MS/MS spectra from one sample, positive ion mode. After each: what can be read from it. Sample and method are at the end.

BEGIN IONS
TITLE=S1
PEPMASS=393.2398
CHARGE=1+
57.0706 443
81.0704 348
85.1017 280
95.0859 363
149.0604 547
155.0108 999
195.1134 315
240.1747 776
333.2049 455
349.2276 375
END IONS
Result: Ion formula C19H38O6P+; adduct and structure open. Likely class: Glycerophospholipids. A better scan would help confirm this. Eluted at 771 s.
Peak formulas, by exact mass: 57.0706: C4H9+; 81.0704: C6H9+; 85.1017: C6H13+; 95.0859: C7H11+; 149.0604: C9H9O2+; 155.0108: C3H8O5P+
Ranked candidates for C19H37O6P [M+H]+: CPA(16:0/0:0), CCCCCCCCCCCCCCCC(=O)OCC1COP(=O)(O)O1: 29%; not listed: 71%

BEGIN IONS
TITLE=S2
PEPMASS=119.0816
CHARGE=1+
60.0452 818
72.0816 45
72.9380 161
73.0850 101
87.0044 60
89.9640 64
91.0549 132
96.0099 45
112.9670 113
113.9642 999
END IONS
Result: Tentative composition C4H11N2O2+. The call may need more than this one scan. Some main peaks are unassigned, so the spectrum may be mixed. Eluted at 772 s.

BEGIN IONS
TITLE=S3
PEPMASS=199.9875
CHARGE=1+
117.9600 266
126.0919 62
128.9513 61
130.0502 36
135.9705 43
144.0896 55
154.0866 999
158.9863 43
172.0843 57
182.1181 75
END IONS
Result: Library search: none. No formula scored well. Eluted at 774 s.

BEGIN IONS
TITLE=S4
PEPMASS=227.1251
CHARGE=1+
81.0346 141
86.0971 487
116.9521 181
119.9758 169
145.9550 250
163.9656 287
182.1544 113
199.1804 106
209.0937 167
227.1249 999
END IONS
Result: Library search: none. No formula scored well. Eluted at 772 s.

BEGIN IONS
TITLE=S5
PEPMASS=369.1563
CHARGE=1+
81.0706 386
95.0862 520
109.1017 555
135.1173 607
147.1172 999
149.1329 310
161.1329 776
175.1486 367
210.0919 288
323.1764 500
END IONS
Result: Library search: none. No formula scored well. Fragments with one fitting formula: 161.1329 C12H17+, 149.1329 C11H17+, 147.1172 C11H15+, 135.1173 C10H15+, 109.1017 C8H13+, 95.0862 C7H11+, 81.0706 C6H9+. Eluted at 774 s.

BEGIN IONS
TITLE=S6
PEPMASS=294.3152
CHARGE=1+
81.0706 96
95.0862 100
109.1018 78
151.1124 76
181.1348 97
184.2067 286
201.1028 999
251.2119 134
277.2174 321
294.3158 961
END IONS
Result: Tentative composition C20H40N+. Another ion of the same compound would help confirm this. Eluted at 771 s.

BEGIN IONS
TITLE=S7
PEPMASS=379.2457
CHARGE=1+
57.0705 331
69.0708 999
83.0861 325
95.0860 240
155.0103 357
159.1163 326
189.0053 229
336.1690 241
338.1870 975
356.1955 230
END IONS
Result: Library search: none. No formula scored well. Fragments with one fitting formula: 95.0860 C7H11+, 83.0861 C6H11+, 69.0708 C5H9+, 57.0705 C4H9+. Eluted at 770 s.

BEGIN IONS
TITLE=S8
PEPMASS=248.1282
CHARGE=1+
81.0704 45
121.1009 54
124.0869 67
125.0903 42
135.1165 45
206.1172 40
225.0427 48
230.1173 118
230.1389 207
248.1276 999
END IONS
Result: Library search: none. No formula scored well. Fragments with one fitting formula: 124.0869 C6H10N3+, 81.0704 C6H9+. Eluted at 774 s.

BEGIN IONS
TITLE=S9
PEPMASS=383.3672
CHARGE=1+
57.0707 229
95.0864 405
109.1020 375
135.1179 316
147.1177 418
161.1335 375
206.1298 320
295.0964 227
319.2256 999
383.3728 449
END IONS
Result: Ion formula C28H47+; adduct and structure open. Likely class: Steroids and steroid derivatives. Eluted at 770 s.
Peak formulas, by exact mass: 57.0707: C4H9+; 95.0864: C7H11+; 109.1020: C8H13+; 135.1179: C10H15+; 147.1177: C11H15+; 161.1335: C12H17+; 383.3728: C28H47+ (precursor)
Ranked candidates: Campesterol, CC(C)C(C)CCC(C)C1CCC2C3CC=C4CC(O)CCC4(C)C3CCC12C as [M+H-H2O]+: 9%; 6alpha-hydroxycampestanol, CC(C)C(C)CCC(C)C1CCC2C3CC(O)C4CC(O)CCC4(C)C3CCC12C as [M+H-2H2O]+: 3%; not listed: 88%

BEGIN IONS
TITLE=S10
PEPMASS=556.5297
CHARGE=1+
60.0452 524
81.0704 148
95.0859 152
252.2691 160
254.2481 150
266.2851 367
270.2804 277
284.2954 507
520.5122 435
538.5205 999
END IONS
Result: Probably Cer 34:0;O3, C34H69NO4, as [M+H]+. Eluted at 773 s.
Peak formulas, by exact mass: 60.0452: C2H6NO+; 81.0704: C6H9+; 95.0859: C7H11+; 252.2691: C17H34N+; 254.2481: C16H32NO+; 266.2851: C18H36N+; 270.2804: C17H36NO+; 284.2954: C18H38NO+; 520.5122: C34H66NO2+; 538.5205: C34H68NO3+

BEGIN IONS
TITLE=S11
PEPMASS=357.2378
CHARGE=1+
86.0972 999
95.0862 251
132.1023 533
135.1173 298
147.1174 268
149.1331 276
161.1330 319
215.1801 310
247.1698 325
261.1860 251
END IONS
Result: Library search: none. Formula candidates: C18H33N2O5+, score 0.58. Top candidate: [M+H]+ of C18H32N2O5. Under C18H33N2O5+: fragment formulas: 261.1860 C17H25O2+, 247.1698 C16H23O2+, 215.1801 C16H23+, 161.1330 C12H17+, 149.1331 C11H17+, 147.1174 C11H15+, 135.1173 C10H15+, 132.1023 C6H14NO2+, 95.0862 C7H11+, 86.0972 C5H12N+. Eluted at 776 s.

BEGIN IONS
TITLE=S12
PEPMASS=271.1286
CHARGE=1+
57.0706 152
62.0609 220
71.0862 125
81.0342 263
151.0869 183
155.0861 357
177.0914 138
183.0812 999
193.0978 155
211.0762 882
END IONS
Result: Tentative composition C12H19N2O5+. Some main peaks are unassigned, so the spectrum may be mixed. Eluted at 775 s.

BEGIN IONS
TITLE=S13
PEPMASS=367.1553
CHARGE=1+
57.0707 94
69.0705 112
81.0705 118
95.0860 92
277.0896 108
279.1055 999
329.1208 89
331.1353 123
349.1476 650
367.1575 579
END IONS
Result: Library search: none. Formula candidates: C23H19N4O+, score 0.64; C20H20FN4O2+, score 0.36. Top candidate: [M+H]+ of C23H18N4O. Under C23H19N4O+: peaks explained: 349.1476 C23H17N4+, 95.0860 C7H11+, 81.0705 C6H9+, 69.0705 C5H9+, 57.0707 C4H9+. Losses from the precursor: H2O to 349.1476. Eluted at 776 s.

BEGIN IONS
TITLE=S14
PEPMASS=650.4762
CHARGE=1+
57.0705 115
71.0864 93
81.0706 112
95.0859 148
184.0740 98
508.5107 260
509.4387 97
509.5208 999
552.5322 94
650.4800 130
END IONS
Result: Tentative composition C34H69NO8P+. A better scan would help confirm this. Eluted at 775 s.
Peak formulas, by exact mass: 57.0705: C4H9+; 71.0864: C5H11+; 81.0706: C6H9+; 95.0859: C7H11+; 184.0740: C5H15NO4P+; 508.5107: C33H66NO2+; 650.4800: C34H69NO8P+ (precursor)

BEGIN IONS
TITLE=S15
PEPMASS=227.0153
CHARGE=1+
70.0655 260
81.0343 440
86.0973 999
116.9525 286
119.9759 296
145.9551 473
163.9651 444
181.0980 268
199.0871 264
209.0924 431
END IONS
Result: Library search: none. No formula scored well. Eluted at 772 s.

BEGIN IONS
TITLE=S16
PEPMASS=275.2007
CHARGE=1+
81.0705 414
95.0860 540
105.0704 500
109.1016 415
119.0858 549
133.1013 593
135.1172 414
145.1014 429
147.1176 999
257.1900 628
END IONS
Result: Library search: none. No formula scored well. Fragments with one fitting formula: 147.1176 C11H15+, 145.1014 C11H13+, 135.1172 C10H15+, 133.1013 C10H13+, 119.0858 C9H11+, 109.1016 C8H13+, 105.0704 C8H9+, 95.0860 C7H11+, 81.0705 C6H9+. Eluted at 774 s.

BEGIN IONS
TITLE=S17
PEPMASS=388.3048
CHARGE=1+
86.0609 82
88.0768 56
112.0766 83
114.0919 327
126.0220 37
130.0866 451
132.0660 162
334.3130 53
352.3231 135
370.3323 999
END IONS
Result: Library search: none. No formula scored well. Fragments with one fitting formula: 132.0660 C5H10NO3+, 130.0866 C6H12NO2+, 114.0919 C6H12NO+, 112.0766 C6H10NO+, 86.0609 C4H8NO+. Eluted at 772 s.

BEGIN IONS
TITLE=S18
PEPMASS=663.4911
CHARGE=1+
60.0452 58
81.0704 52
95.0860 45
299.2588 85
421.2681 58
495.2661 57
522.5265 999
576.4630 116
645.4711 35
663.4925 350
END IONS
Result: Tentatively CCCCCCCCCCCC(=O)OC(CCCCCCCCCC)CCCCCCCC(=O)NCC(=O)NC(CO)C(=O)O or a related isomer (C36H68N2O7, [M+Na]+). Likely class: Carboxylic acids and derivatives. Another ion of the same compound would help confirm this. Eluted at 772 s.
Peak formulas, by exact mass: 60.0452: C2H6NO+; 81.0704: C6H9+; 95.0860: C7H11+; 299.2588: C18H35O3+; 421.2681: C21H38N2NaO5+; 522.5265: C34H68NO2+; 663.4925: C36H68N2NaO7+ (precursor)

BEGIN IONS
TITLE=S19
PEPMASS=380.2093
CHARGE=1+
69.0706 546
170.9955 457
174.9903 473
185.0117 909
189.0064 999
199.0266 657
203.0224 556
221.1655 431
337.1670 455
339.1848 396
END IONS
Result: Reads as metal adduct ion. Eluted at 771 s.

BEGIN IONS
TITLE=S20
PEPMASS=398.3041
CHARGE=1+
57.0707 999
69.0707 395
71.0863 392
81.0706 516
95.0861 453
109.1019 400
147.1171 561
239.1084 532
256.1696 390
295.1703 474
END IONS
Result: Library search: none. Formula candidates: C26H40NO2+, score 0.57. Under C26H40NO2+: fragments: 147.1171 C11H15+, 109.1019 C8H13+, 95.0861 C7H11+, 81.0706 C6H9+, 71.0863 C5H11+, 69.0707 C5H9+, 57.0707 C4H9+. Eluted at 770 s.

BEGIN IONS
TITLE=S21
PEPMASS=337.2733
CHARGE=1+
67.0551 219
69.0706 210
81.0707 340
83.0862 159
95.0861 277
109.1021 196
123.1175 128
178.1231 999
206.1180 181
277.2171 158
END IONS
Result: Ion formula C21H37O3+; adduct and structure open. Eluted at 774 s.
Peak formulas, by exact mass: 67.0551: C5H7+; 69.0706: C5H9+; 81.0707: C6H9+; 83.0862: C6H11+; 95.0861: C7H11+; 109.1021: C8H13+; 123.1175: C9H15+; 277.2171: C18H29O2+

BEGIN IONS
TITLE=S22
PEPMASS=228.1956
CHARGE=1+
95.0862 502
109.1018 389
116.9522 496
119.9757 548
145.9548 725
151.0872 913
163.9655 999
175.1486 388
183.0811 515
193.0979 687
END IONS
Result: Tentative composition C13H26NO2+. Some main peaks are unassigned, so the spectrum may be mixed. Eluted at 774 s.

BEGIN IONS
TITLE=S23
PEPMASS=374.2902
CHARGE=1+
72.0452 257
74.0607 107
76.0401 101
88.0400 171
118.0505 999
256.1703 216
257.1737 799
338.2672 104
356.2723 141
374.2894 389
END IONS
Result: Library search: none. No formula scored well. Fragments with one fitting formula: 118.0505 C4H8NO3+, 88.0400 C3H6NO2+, 76.0401 C2H6NO2+, 74.0607 C3H8NO+, 72.0452 C3H6NO+. Eluted at 770 s.

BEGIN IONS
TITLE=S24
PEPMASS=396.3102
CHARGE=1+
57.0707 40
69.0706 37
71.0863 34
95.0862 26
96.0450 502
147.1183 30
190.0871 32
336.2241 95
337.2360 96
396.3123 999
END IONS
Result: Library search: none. Formula candidates: C23H42NO4+, score 0.70. Under C23H42NO4+: fragments: 190.0871 C11H12NO2+, 147.1183 C11H15+, 96.0450 C5H6NO+, 95.0862 C7H11+, 71.0863 C5H11+, 69.0706 C5H9+, 57.0707 C4H9+. Eluted at 775 s.

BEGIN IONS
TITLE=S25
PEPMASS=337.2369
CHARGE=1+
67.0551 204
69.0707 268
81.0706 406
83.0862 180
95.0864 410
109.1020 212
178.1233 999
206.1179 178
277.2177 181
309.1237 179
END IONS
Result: Ion formula C20H33O4+; adduct and structure open. Eluted at 772 s.
Peak formulas, by exact mass: 67.0551: C5H7+; 69.0707: C5H9+; 81.0706: C6H9+; 83.0862: C6H11+; 95.0864: C7H11+; 109.1020: C8H13+; 277.2177: C18H29O2+

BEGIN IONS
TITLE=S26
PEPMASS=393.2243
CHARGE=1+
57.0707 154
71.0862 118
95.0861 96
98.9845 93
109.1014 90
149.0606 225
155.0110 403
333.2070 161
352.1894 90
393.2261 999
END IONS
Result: Tentative composition C20H34NaO6+. The call may need more than this one scan. Eluted at 774 s.
Peak formulas, by exact mass: 57.0707: C4H9+; 71.0862: C5H11+; 95.0861: C7H11+; 109.1014: C8H13+; 149.0606: C9H9O2+; 333.2070: C20H29O4+; 393.2261: C20H34NaO6+ (precursor)
Ranked candidates for C20H34O6 [M+Na]+: TXB2, CCCCCC(O)C=CC1OC(O)CC(O)C1CC=CCCCC(=O)O: 28%; 6-keto-PGF1a, CCCCCC(O)C=CC1C(O)CC(O)C1CC(=O)CCCCC(=O)O: 4%; not listed: 68%

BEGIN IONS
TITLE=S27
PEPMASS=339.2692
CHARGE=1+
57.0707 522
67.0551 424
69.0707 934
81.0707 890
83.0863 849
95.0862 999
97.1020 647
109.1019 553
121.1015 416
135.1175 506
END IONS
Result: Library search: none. Formula candidates: C24H35O+, score 0.80. Under C24H35O+: main product ions: 135.1175 C10H15+, 121.1015 C9H13+, 109.1019 C8H13+, 97.1020 C7H13+, 95.0862 C7H11+, 83.0863 C6H11+, 81.0707 C6H9+, 69.0707 C5H9+, 67.0551 C5H7+, 57.0707 C4H9+. Eluted at 770 s.

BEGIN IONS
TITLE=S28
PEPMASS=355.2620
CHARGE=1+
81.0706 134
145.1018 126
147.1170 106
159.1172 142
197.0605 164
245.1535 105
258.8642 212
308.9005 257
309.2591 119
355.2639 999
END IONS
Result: Likely formula C24H38O4 ([M+H-2H2O]+, ion C24H35O2+). Eluted at 776 s.
Peak formulas, by exact mass: 81.0706: C6H9+; 145.1018: C11H13+; 147.1170: C11H15+; 159.1172: C12H15+; 309.2591: C23H33+; 355.2639: C24H35O2+ (precursor)

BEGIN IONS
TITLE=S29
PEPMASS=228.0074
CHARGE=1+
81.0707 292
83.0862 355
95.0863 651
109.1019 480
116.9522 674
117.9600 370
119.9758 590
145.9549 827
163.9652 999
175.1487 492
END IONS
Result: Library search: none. No formula scored well. Eluted at 775 s.

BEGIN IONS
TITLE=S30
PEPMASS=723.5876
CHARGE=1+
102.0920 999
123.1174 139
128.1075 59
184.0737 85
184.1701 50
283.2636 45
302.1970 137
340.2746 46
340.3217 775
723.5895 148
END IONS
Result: Tentative composition C42H79N2O7+. Eluted at 775 s.
Peak formulas, by exact mass: 102.0920: C5H12NO+; 123.1174: C9H15+; 128.1075: C7H14NO+; 184.1701: C11H22NO+; 283.2636: C18H35O2+; 302.1970: C15H28NO5+; 340.3217: C21H42NO2+; 723.5895: C42H79N2O7+ (precursor)

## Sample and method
Source given for the study: cereal vinegar sediment (food)
MS platform: Q Exactive HF-X
Extract: 80% methanol
Material: cereal vinegar sediment
Method: positive mode, HSS T3, Q Exactive HF-X
Title: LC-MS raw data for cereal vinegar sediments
Tags: cereal vinegar sediment, LC-MS
